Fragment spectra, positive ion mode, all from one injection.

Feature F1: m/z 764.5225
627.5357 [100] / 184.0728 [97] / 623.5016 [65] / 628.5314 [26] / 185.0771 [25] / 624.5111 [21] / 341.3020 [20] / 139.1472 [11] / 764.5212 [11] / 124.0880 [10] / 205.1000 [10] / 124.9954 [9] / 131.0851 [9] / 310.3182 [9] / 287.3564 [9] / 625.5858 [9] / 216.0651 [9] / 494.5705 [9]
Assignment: Best ion formula, uncertain: C43H75NO8P+. (p = 0.81). Elutes at 726 s.
Peak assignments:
- m/z 131.0851 C10H11+
- m/z 139.1472 C10H19+
- m/z 205.1000 C16H13+
- m/z 216.0651 C12H10NO3+
- m/z 623.5016 C41H67O4+
- m/z 624.5111 C37H71NO4P+
- m/z 627.5357 C41H71O4+
- m/z 628.5314 C40H70NO4+
- m/z 764.5212 C43H75NO8P+ (precursor)

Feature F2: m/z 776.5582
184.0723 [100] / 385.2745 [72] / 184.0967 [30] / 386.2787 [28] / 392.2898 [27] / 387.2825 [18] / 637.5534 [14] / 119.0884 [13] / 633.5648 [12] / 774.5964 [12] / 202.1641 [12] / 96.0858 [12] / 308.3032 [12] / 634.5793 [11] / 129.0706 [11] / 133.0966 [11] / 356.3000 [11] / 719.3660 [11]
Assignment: Best ion formula, uncertain: C45H79NO7P+. Class: Glycerophospholipids. (p = 0.81). Elutes at 729 s.
Peak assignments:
- m/z 129.0706 C10H9+
- m/z 184.0967 C9H14NO3+
- m/z 385.2745 C25H37O3+
- m/z 392.2898 C20H43NO4P+
- m/z 634.5793 C40H76NO4+
- m/z 637.5534 C43H73O3+

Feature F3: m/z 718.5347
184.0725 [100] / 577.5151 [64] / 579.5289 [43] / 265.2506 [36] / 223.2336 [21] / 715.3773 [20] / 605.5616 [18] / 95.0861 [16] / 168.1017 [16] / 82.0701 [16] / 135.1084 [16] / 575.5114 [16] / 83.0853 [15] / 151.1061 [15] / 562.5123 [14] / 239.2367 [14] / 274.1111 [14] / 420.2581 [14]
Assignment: Best ion formula, uncertain: C39H77NO8P+. Elutes at 745 s.

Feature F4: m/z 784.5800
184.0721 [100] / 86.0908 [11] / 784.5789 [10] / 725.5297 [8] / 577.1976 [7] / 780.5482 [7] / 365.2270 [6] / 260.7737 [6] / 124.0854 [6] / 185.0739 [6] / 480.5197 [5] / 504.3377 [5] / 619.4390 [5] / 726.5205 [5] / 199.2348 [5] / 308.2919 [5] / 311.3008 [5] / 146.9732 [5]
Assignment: A weak lead: PC 36:3, C44H82NO8P, [M+H]+. (p = 0.57). Elutes at 760 s.
Peak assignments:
- m/z 365.2270 C28H29+
- m/z 784.5789 C44H83NO8P+ (precursor)

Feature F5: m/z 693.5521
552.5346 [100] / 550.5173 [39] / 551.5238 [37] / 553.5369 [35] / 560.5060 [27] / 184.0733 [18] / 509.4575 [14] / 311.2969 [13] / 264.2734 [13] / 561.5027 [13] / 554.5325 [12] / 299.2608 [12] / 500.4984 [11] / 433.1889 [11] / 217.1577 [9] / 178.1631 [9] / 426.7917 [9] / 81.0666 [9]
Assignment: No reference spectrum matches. No confident formula. Precursor loses C2H8NO4P to 552.5346. Elutes at 788 s.

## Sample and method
Study organism: Pseudomonas aeruginosa group
Instrument: maXis
Health: cystic fibrosis
Setting: pH 5.5
Material: sputum culture in artificial CF medium
Study: WinCF pH Experiments
Tags: cystic fibrosis
